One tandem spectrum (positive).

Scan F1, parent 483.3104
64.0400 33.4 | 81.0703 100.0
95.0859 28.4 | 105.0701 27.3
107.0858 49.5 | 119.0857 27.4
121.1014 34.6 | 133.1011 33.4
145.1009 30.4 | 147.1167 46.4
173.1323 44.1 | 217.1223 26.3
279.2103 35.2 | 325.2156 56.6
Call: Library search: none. Formula: undetermined. Small ions: 173.1323 C13H17+, 147.1167 C11H15+, 133.1011 C10H13+, 119.0857 C9H11+, 107.0858 C8H11+, 105.0701 C8H9+, 95.0859 C7H11+, 81.0703 C6H9+. Retention time: 5.0 min.

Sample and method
Sample origin: Euphorbiaceae
Mass spectrometer: Q-Exactive Plus
Preparation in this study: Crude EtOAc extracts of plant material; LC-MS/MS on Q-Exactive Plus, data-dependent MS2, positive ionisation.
Material: plant crude extract
Method: Q-Exactive Plus, ddMS2, positive mode
Extract: ethyl acetate
Setting: New Caledonia
Title: New Caledonian Euphorbiaceae part2
